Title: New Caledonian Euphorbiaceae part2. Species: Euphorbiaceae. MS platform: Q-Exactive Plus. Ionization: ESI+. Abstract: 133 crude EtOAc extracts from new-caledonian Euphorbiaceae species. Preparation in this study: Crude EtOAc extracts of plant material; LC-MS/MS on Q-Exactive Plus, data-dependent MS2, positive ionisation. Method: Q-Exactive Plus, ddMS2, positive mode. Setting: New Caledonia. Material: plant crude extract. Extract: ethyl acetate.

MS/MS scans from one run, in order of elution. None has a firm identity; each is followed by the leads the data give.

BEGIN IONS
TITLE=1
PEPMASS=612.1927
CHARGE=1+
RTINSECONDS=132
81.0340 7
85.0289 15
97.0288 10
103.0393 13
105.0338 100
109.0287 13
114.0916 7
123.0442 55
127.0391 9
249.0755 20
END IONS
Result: By mass alone: 127.0391 C6H7O3+, 123.0442 C7H7O2+, 114.0916 C6H12NO+, 109.0287 C6H5O2+, 103.0393 C4H7O3+, 97.0288 C5H5O2+, 85.0289 C4H5O2+, 81.0340 C5H5O+. No confident formula. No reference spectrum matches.

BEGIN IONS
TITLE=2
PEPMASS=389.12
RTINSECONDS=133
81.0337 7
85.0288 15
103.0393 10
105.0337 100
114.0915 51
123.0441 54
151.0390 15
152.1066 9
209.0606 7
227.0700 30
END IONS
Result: By mass alone: 123.0441 C7H7O2+, 114.0915 C6H12NO+, 103.0393 C4H7O3+, 85.0288 C4H5O2+, 81.0337 C5H5O+. No confident formula. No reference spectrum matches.

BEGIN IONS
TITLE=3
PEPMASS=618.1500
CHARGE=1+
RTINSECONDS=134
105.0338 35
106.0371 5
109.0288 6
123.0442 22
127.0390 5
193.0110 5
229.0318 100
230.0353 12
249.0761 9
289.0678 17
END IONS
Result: Likely formula C27H30O15 ([M+Na]+, ion C27H30NaO15+). Class: Organooxygen compounds. What was isolated is the M+1 isotope of that ion.

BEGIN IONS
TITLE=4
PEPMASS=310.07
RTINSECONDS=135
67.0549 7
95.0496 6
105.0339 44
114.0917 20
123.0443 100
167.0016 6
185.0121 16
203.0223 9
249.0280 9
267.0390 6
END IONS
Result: By mass alone: 123.0443 C7H7O2+, 114.0917 C6H12NO+, 95.0496 C6H7O+. No confident formula. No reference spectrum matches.

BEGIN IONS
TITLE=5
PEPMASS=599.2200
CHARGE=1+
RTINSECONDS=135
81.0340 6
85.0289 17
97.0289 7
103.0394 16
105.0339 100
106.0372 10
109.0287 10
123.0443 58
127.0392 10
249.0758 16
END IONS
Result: By mass alone: 127.0392 C6H7O3+, 123.0443 C7H7O2+, 109.0287 C6H5O2+, 103.0394 C4H7O3+, 97.0289 C5H5O2+, 85.0289 C4H5O2+, 81.0340 C5H5O+. No confident formula. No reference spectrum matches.

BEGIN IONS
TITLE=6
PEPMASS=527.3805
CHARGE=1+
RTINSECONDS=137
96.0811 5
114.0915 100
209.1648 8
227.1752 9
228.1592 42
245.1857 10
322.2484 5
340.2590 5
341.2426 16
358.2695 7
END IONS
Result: By mass alone: 114.0915 C6H12NO+, 96.0811 C6H10N+. No confident formula. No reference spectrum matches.

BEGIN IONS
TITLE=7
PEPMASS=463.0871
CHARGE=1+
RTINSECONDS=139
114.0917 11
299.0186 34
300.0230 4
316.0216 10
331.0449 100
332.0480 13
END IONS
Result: By mass alone: 114.0917 C6H12NO+. No confident formula. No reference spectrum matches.

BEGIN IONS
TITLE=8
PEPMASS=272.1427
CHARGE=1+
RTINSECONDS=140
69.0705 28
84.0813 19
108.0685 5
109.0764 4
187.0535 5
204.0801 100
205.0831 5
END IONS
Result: By mass alone: 84.0813 C5H10N+, 69.0705 C5H9+. Commonly read as 84.0813 (lysine or pipecolate immonium), though other structures fit. No confident formula. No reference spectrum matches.

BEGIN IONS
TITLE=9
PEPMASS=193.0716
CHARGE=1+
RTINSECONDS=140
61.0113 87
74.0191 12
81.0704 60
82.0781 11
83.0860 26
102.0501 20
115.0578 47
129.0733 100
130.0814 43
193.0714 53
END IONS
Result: No confident formula. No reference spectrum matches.

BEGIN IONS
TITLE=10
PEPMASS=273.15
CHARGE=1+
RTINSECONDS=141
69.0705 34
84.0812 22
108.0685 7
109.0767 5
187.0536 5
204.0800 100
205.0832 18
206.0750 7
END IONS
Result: By mass alone: 109.0767 C6H9N2+, 84.0812 C5H10N+, 69.0705 C5H9+. Commonly read as 84.0812 (lysine or pipecolate immonium), though other structures fit. No confident formula. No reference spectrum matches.

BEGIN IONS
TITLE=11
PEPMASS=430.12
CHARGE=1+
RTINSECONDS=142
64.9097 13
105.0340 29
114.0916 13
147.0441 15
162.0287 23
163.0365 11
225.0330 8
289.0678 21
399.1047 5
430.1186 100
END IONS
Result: By mass alone: 114.0916 C6H12NO+. No confident formula. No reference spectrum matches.

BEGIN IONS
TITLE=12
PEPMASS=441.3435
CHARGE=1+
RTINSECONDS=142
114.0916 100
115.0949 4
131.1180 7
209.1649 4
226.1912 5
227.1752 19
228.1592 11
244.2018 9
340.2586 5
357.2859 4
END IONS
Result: By mass alone: 131.1180 C6H15N2O+, 114.0916 C6H12NO+. No confident formula. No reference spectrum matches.

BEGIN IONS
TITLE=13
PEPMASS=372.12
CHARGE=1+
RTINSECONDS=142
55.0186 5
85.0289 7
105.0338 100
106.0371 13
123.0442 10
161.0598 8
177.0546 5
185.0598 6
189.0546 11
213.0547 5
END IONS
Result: By mass alone: 123.0442 C7H7O2+, 85.0289 C4H5O2+. No confident formula. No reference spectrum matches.

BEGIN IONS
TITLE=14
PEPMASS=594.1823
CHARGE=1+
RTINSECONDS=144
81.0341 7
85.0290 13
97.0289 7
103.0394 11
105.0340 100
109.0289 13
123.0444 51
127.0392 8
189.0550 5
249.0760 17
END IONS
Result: By mass alone: 127.0392 C6H7O3+, 123.0444 C7H7O2+, 109.0289 C6H5O2+, 103.0394 C4H7O3+, 97.0289 C5H5O2+, 85.0290 C4H5O2+, 81.0341 C5H5O+. No confident formula. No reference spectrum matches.

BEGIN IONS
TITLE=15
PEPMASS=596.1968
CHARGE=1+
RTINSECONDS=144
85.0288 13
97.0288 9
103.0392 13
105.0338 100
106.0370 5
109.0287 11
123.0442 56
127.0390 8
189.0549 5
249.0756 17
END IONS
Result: By mass alone: 127.0390 C6H7O3+, 123.0442 C7H7O2+, 109.0287 C6H5O2+, 103.0392 C4H7O3+, 97.0288 C5H5O2+, 85.0288 C4H5O2+. No confident formula. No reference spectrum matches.

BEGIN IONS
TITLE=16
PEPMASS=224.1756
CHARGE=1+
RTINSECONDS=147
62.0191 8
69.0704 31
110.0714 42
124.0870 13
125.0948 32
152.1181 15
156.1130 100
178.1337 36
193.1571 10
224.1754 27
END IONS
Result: By mass alone: 156.1130 C7H14N3O+, 152.1181 C8H14N3+, 124.0870 C6H10N3+, 110.0714 C5H8N3+, 69.0704 C5H9+. Commonly read as 110.0714 (histidine immonium), though other structures fit. No confident formula. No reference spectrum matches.

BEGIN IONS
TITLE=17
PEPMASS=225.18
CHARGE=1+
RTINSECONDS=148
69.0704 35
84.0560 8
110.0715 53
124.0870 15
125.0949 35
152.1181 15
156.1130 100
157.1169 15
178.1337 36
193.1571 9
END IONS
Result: Likely formula C12H21N3O ([M+H]+, ion C12H22N3O+). What was isolated is the M+1 isotope of that ion.

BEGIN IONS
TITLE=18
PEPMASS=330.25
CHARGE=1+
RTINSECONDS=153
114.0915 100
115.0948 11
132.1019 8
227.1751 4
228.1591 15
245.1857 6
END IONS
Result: By mass alone: 114.0915 C6H12NO+. No confident formula. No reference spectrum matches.

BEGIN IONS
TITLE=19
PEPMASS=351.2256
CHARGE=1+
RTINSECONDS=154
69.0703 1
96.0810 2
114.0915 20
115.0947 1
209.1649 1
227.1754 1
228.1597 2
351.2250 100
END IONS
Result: By mass alone: 114.0915 C6H12NO+, 96.0810 C6H10N+, 69.0703 C5H9+. No confident formula. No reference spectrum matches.

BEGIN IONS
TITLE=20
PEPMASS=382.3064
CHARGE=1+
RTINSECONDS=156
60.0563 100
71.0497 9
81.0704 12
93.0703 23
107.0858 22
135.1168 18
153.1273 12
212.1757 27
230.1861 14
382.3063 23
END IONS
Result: By mass alone: 153.1273 C10H17O+, 107.0858 C8H11+, 93.0703 C7H9+, 81.0704 C6H9+, 71.0497 C4H7O+. No confident formula. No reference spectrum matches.

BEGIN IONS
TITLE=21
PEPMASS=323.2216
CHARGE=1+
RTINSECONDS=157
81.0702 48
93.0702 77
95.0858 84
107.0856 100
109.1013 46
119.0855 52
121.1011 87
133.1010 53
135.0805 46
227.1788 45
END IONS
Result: By mass alone: 135.0805 C9H11O+, 119.0855 C9H11+, 109.1013 C8H13+, 107.0856 C8H11+, 95.0858 C7H11+, 93.0702 C7H9+, 81.0702 C6H9+. No confident formula. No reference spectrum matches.

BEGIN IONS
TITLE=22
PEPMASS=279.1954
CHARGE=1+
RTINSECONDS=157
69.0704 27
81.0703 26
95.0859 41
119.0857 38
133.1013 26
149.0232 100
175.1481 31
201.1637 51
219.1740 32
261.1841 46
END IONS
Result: By mass alone: 119.0857 C9H11+, 95.0859 C7H11+, 81.0703 C6H9+, 69.0704 C5H9+. No confident formula. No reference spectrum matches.

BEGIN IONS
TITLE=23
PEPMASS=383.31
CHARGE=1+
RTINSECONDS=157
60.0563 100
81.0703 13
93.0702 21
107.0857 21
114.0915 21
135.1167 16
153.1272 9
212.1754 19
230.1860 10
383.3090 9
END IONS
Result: By mass alone: 153.1272 C10H17O+, 114.0915 C6H12NO+, 107.0857 C8H11+, 93.0702 C7H9+, 81.0703 C6H9+. No confident formula. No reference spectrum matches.

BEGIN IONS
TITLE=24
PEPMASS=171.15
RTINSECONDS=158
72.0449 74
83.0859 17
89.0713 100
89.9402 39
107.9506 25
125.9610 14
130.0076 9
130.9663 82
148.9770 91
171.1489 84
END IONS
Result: By mass alone: 89.0713 C3H9N2O+, 83.0859 C6H11+, 72.0449 C3H6NO+. No confident formula. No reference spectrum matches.

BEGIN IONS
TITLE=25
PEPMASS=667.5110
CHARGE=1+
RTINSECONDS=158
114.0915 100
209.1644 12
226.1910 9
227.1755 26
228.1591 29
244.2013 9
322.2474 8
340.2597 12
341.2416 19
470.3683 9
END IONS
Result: By mass alone: 114.0915 C6H12NO+. No confident formula. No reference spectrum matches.

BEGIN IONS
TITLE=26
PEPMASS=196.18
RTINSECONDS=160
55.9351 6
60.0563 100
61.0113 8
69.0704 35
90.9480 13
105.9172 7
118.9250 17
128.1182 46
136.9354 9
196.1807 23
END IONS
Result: By mass alone: 128.1182 C6H14N3+, 69.0704 C5H9+. No confident formula. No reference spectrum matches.

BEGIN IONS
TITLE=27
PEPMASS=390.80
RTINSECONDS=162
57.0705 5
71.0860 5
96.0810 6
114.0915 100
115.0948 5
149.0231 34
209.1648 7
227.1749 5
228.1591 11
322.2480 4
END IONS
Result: By mass alone: 149.0231 C8H5O3+, 114.0915 C6H12NO+, 96.0810 C6H10N+, 71.0860 C5H11+. Commonly read as 149.0231 (phthalate), though other structures fit. No confident formula. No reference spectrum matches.

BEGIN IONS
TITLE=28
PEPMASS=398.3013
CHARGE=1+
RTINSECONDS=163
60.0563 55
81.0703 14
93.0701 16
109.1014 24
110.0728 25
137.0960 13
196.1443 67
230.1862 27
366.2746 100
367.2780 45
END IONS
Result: By mass alone: 137.0960 C9H13O+, 109.1014 C8H13+, 93.0701 C7H9+, 81.0703 C6H9+. No confident formula. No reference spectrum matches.

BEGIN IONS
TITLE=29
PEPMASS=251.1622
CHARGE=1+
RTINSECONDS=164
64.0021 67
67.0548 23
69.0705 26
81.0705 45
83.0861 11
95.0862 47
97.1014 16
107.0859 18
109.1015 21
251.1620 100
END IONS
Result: By mass alone: 109.1015 C8H13+, 97.1014 C7H13+, 95.0862 C7H11+, 83.0861 C6H11+, 81.0705 C6H9+, 69.0705 C5H9+, 67.0548 C5H7+. No confident formula. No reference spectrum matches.

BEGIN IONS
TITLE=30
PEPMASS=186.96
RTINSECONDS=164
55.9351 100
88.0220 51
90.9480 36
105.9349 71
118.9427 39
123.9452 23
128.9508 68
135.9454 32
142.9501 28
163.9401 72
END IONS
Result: Likely inorganic or metal-containing ion.

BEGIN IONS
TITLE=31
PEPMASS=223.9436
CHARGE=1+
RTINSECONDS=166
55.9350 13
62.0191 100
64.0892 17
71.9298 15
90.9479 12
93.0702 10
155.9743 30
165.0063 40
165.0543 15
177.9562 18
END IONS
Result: Likely inorganic or metal-containing ion. A better scan would help confirm this.

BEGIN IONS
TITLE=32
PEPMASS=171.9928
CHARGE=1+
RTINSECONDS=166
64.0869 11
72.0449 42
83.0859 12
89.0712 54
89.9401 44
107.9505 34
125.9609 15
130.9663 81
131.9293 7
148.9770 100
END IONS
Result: Likely inorganic or metal-containing ion.

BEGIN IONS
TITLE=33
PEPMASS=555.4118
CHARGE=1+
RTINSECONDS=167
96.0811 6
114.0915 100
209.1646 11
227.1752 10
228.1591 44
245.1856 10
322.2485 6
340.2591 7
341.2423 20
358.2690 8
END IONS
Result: By mass alone: 114.0915 C6H12NO+, 96.0811 C6H10N+. No confident formula. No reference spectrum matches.

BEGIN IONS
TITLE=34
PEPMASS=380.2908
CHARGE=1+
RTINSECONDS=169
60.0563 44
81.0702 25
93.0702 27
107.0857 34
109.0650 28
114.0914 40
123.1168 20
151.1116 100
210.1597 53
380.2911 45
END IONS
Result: By mass alone: 151.1116 C10H15O+, 114.0914 C6H12NO+, 109.0650 C7H9O+, 107.0857 C8H11+, 93.0702 C7H9+, 81.0702 C6H9+. No confident formula. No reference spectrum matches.
